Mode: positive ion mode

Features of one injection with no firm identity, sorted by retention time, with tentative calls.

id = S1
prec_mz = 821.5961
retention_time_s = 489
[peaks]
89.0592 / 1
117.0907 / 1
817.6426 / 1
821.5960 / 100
Tentative composition C42H86NaO13+. This ion alone may not settle the call.
Assigned peaks: 821.5960 = precursor; 117.0907 = C6H13O2+; 89.0592 = C4H9O2+

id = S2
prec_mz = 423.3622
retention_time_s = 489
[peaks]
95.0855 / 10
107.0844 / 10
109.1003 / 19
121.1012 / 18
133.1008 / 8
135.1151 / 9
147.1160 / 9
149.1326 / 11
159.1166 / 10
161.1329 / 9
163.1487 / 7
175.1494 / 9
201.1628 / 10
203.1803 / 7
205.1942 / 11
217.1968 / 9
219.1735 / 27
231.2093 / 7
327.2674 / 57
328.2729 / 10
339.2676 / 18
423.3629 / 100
Ion C30H47O+, likely [M+H]+ of C30H46O; structure open.
Assigned peaks: 423.3629 = precursor; 339.2676 = C24H35O+; 327.2674 = C23H35O+; 231.2093 = C17H27+; 219.1735 = C15H23O+; 205.1942 = C15H25+; 201.1628 = C15H21+; 163.1487 = C12H19+; 161.1329 = C12H17+; 159.1166 = C12H15+; 149.1326 = C11H17+; 147.1160 = C11H15+; 133.1008 = C10H13+; 121.1012 = C9H13+; 109.1003 = C8H13+; 107.0844 = C8H11+; 95.0855 = C7H11+

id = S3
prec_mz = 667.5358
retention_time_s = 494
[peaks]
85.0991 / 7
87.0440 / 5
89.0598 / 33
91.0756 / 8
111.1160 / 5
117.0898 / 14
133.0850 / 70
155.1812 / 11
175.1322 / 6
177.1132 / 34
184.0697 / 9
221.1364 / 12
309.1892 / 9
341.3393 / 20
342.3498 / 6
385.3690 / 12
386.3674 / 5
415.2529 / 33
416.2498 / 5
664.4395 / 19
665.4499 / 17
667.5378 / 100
[M+H]+ of C36H74O10; a weak lead is CCCCCCCCCCCCCCCCCCOCCOCCOCCOCCOCCOCCOCCOCCOCCO or something close to it. Likely class: Organooxygen compounds.
Candidates for C36H74O10 [M+H]+, with the chance of each: 0.38 CCCCCCCCCCCCCCCCCCOCCOCCOCCOCCOCCOCCOCCOCCOCCO; 0.62 other
Assigned peaks: 667.5378 = precursor; 415.2529 = C18H39O10+; 341.3393 = C22H45O2+; 309.1892 = C14H29O7+; 175.1322 = C9H19O3+; 111.1160 = C8H15+; 91.0756 = C4H11O2+; 87.0440 = C4H7O2+

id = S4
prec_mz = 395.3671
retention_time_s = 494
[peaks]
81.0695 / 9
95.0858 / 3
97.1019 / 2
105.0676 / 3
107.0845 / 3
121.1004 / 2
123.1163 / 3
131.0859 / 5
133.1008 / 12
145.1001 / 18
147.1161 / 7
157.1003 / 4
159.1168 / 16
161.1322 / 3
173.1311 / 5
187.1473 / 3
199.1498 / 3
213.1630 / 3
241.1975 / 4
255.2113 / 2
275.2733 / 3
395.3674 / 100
Tentative composition C29H47+. Likely class: Steroids and steroid derivatives.
Candidates, with the chance of each: 0.19 Ikshusterol, CCC(CCC(C)C1CCC2C3C(O)C=C4CC(O)CCC4(C)C3CCC12C)C(C)C as [M+H-2H2O]+; 0.04 Stigmast-4-ene-3,6-diol, CCC(CCC(C)C1CCC2C3CC(O)C4=CC(O)CCC4(C)C3CCC12C)C(C)C as [M+H-2H2O]+; 0.04 CCC(CCC(C)C1CCC2C3C=CC4=CC=CCC4(C)C3CCC12C)C(C)C as [M+H]+; 0.73 other
Assigned peaks: 395.3674 = precursor; 275.2733 = C20H35+; 255.2113 = C19H27+; 213.1630 = C16H21+; 187.1473 = C14H19+; 161.1322 = C12H17+; 159.1168 = C12H15+; 157.1003 = C12H13+; 147.1161 = C11H15+; 145.1001 = C11H13+; 133.1008 = C10H13+; 131.0859 = C10H11+; 123.1163 = C9H15+; 121.1004 = C9H13+; 107.0845 = C8H11+; 97.1019 = C7H13+; 95.0858 = C7H11+; 81.0695 = C6H9+

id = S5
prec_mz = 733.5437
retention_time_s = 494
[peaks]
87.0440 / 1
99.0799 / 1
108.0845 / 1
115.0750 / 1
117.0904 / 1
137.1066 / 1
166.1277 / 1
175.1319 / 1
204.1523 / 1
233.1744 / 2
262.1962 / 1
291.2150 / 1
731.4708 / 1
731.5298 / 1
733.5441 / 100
[M+Na]+ of C38H78O11; a weak lead is CCCCCCCCCCCCCCCCCCOCCOCCOCCOCCOCCOCCOCCOCCOCCOCCO or something close to it. Likely class: Organooxygen compounds. This ion alone may not settle the call.
Assigned peaks: 733.5441 = precursor; 291.2150 = C15H31O5+; 233.1744 = C12H25O4+; 175.1319 = C9H19O3+; 117.0904 = C6H13O2+; 115.0750 = C6H11O2+; 99.0799 = C6H11O+; 87.0440 = C4H7O2+

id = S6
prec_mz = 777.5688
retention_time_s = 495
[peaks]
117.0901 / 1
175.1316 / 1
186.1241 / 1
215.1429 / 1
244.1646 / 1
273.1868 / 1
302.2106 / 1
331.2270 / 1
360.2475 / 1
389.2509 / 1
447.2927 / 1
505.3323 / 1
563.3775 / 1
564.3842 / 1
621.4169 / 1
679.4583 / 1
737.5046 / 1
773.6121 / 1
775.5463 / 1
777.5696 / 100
Tentative composition C40H82NaO12+. This ion alone may not settle the call.
Assigned peaks: 777.5696 = precursor; 679.4583 = C33H68NaO12+; 621.4169 = C30H62NaO11+; 563.3775 = C27H56NaO10+; 505.3323 = C24H50NaO9+; 447.2927 = C21H44NaO8+; 331.2270 = C21H31O3+; 215.1429 = C15H19O+; 175.1316 = C9H19O3+; 117.0901 = C6H13O2+

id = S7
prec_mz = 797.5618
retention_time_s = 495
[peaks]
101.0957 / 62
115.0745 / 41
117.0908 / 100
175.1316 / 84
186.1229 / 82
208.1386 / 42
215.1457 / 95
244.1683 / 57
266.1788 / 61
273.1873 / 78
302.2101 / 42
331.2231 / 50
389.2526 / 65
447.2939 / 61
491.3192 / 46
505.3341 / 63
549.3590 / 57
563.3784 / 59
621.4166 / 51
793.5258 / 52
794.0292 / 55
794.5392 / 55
By mass alone: 117.0908 C6H13O2+, 101.0957 C6H13O+.

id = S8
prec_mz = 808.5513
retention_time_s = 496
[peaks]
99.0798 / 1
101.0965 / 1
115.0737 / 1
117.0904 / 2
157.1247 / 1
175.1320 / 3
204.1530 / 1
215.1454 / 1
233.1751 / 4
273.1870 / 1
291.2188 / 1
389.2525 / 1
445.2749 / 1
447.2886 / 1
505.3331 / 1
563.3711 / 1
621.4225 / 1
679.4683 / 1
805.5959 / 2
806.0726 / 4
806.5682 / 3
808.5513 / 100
By mass alone: 101.0965 C6H13O+.
